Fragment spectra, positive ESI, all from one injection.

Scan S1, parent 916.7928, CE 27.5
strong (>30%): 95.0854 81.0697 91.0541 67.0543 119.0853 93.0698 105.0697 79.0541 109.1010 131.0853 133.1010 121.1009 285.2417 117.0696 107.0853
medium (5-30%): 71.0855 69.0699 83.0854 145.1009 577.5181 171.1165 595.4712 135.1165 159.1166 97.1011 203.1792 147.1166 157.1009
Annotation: Ion formula probably C57H106NO7+.
Peaks: m/z 67.0543 C5H7+; m/z 69.0699 C5H9+; m/z 71.0855 C5H11+; m/z 79.0541 C6H7+; m/z 81.0697 C6H9+; m/z 83.0854 C6H11+; m/z 91.0541 C7H7+; m/z 93.0698 C7H9+; m/z 95.0854 C7H11+; m/z 97.1011 C7H13+; m/z 105.0697 C8H9+; m/z 107.0853 C8H11+; m/z 109.1010 C8H13+; m/z 117.0696 C9H9+; m/z 119.0853 C9H11+; m/z 121.1009 C9H13+; m/z 131.0853 C10H11+; m/z 133.1010 C10H13+; m/z 135.1165 C10H15+; m/z 145.1009 C11H13+; m/z 147.1166 C11H15+; m/z 157.1009 C12H13+; m/z 159.1166 C12H15+; m/z 171.1165 C13H15+; m/z 203.1792 C15H23+; m/z 285.2417 C17H33O3+; m/z 577.5181 C37H69O4+

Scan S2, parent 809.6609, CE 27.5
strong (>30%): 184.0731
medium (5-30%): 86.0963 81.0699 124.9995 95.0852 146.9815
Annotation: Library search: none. Formula: undetermined. By mass alone: 95.0852 C7H11+, 86.0963 C5H12N+, 81.0699 C6H9+.

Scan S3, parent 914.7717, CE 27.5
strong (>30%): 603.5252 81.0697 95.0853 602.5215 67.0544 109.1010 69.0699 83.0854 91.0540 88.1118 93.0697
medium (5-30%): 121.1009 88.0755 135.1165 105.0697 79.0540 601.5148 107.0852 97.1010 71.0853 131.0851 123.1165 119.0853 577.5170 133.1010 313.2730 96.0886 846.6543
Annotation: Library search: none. Formula: undetermined. By mass alone: 135.1165 C10H15+, 133.1010 C10H13+, 131.0851 C10H11+, 123.1165 C9H15+, 121.1009 C9H13+, 119.0853 C9H11+, 109.1010 C8H13+, 107.0852 C8H11+, 105.0697 C8H9+, 97.1010 C7H13+, 95.0853 C7H11+, 93.0697 C7H9+, 91.0540 C7H7+, 88.1118 C5H14N+, 88.0755 C4H10NO+, 83.0854 C6H11+, 81.0697 C6H9+, 79.0540 C6H7+, 71.0853 C5H11+, 69.0699 C5H9+, 67.0544 C5H7+.

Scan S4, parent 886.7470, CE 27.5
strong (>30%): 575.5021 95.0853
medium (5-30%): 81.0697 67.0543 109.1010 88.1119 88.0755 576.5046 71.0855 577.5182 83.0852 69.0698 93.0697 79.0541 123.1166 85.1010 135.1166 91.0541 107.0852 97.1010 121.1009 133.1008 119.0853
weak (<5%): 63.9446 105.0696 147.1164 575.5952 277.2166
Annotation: Ion C55H100NO7+, likely [M+NH4]+ of C55H96O7; structure open.
Peaks: m/z 67.0543 C5H7+; m/z 69.0698 C5H9+; m/z 71.0855 C5H11+; m/z 79.0541 C6H7+; m/z 81.0697 C6H9+; m/z 83.0852 C6H11+; m/z 85.1010 C6H13+; m/z 91.0541 C7H7+; m/z 93.0697 C7H9+; m/z 95.0853 C7H11+; m/z 97.1010 C7H13+; m/z 105.0696 C8H9+; m/z 107.0852 C8H11+; m/z 109.1010 C8H13+; m/z 119.0853 C9H11+; m/z 121.1009 C9H13+; m/z 123.1166 C9H15+; m/z 133.1008 C10H13+; m/z 135.1166 C10H15+; m/z 147.1164 C11H15+; m/z 575.5021 C37H67O4+; m/z 577.5182 C37H69O4+

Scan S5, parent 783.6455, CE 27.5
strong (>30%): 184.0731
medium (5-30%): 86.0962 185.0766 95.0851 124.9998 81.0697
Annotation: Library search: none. Formula: undetermined. By mass alone: 95.0851 C7H11+, 86.0962 C5H12N+, 81.0697 C6H9+.

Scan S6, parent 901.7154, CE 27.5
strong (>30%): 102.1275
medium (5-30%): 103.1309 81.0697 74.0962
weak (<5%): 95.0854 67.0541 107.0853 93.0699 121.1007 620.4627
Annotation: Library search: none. Formula: undetermined. By mass alone: 102.1275 C6H16N+, 81.0697 C6H9+, 74.0962 C4H12N+.

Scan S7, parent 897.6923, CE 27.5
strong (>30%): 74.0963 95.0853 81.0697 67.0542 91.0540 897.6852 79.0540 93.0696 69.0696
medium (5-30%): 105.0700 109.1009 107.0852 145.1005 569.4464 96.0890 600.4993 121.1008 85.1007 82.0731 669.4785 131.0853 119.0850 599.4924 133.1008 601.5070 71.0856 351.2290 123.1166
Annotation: Ion formula probably C57H94NaO6+.
Peaks: m/z 67.0542 C5H7+; m/z 69.0696 C5H9+; m/z 71.0856 C5H11+; m/z 79.0540 C6H7+; m/z 81.0697 C6H9+; m/z 85.1007 C6H13+; m/z 91.0540 C7H7+; m/z 93.0696 C7H9+; m/z 95.0853 C7H11+; m/z 105.0700 C8H9+; m/z 107.0852 C8H11+; m/z 109.1009 C8H13+; m/z 119.0850 C9H11+; m/z 121.1008 C9H13+; m/z 123.1166 C9H15+; m/z 131.0853 C10H11+; m/z 133.1008 C10H13+; m/z 145.1005 C11H13+; m/z 351.2290 C22H32NaO2+; m/z 897.6852 precursor

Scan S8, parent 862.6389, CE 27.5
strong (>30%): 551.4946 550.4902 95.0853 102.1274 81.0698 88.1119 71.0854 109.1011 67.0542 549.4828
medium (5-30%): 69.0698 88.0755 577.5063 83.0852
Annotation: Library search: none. Formula: undetermined. By mass alone: 109.1011 C8H13+, 102.1274 C6H16N+, 95.0853 C7H11+, 88.1119 C5H14N+, 88.0755 C4H10NO+, 83.0852 C6H11+, 81.0698 C6H9+, 71.0854 C5H11+, 69.0698 C5H9+, 67.0542 C5H7+.

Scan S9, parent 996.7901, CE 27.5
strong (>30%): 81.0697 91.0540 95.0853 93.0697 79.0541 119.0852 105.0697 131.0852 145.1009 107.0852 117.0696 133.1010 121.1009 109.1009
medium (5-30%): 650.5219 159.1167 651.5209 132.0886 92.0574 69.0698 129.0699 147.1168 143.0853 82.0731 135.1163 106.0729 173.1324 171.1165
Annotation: Ion formula C65H104NO6+; adduct and structure open. What was isolated is the M+2 isotope of that ion.

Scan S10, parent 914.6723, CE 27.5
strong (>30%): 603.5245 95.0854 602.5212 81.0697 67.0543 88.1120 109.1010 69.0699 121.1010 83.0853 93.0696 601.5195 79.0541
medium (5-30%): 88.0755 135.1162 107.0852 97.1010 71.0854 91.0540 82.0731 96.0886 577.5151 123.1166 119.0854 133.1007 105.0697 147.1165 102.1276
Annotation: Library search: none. Formula: undetermined. By mass alone: 147.1165 C11H15+, 135.1162 C10H15+, 133.1007 C10H13+, 123.1166 C9H15+, 121.1010 C9H13+, 119.0854 C9H11+, 109.1010 C8H13+, 107.0852 C8H11+, 105.0697 C8H9+, 102.1276 C6H16N+, 97.1010 C7H13+, 95.0854 C7H11+, 93.0696 C7H9+, 91.0540 C7H7+, 88.1120 C5H14N+, 88.0755 C4H10NO+, 83.0853 C6H11+, 81.0697 C6H9+, 79.0541 C6H7+, 71.0854 C5H11+, 69.0699 C5H9+, 67.0543 C5H7+.

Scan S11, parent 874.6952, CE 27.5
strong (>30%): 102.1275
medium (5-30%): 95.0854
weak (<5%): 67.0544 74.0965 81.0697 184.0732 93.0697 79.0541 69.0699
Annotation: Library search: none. Formula: undetermined. By mass alone: 102.1275 C6H16N+, 95.0854 C7H11+.

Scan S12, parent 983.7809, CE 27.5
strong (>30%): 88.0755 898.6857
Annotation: Ion formula probably C63H103N2O6+. This ion alone may not settle the call.
Peaks: m/z 88.0755 C4H10NO+

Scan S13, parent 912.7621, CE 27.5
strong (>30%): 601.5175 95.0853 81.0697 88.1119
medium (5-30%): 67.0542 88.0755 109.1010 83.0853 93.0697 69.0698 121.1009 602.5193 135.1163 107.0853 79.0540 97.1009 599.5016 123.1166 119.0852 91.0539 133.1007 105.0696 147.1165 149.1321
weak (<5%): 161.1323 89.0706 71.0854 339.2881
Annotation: Ion formula probably C57H102NO7+.
Peaks: m/z 67.0542 C5H7+; m/z 69.0698 C5H9+; m/z 79.0540 C6H7+; m/z 81.0697 C6H9+; m/z 83.0853 C6H11+; m/z 91.0539 C7H7+; m/z 93.0697 C7H9+; m/z 95.0853 C7H11+; m/z 97.1009 C7H13+; m/z 105.0696 C8H9+; m/z 107.0853 C8H11+; m/z 109.1010 C8H13+; m/z 119.0852 C9H11+; m/z 121.1009 C9H13+; m/z 123.1166 C9H15+; m/z 133.1007 C10H13+; m/z 135.1163 C10H15+; m/z 147.1165 C11H15+; m/z 149.1321 C11H17+; m/z 161.1323 C12H17+; m/z 599.5016 C39H67O4+; m/z 601.5175 C39H69O4+

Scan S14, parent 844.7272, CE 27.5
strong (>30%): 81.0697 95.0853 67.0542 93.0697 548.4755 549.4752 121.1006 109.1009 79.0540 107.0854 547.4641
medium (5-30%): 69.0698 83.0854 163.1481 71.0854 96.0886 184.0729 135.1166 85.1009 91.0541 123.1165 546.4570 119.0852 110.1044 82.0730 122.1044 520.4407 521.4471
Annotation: Ion formula probably C53H96NO6+. What was isolated is the M+2 isotope of that ion.

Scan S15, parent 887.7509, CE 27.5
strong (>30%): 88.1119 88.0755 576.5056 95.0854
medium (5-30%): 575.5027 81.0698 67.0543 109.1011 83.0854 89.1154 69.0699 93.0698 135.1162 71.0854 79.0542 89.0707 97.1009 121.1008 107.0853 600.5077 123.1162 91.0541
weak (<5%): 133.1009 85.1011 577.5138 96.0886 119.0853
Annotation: Ion formula C55H100NO7+; adduct and structure open. What was isolated is the M+1 isotope of that ion.
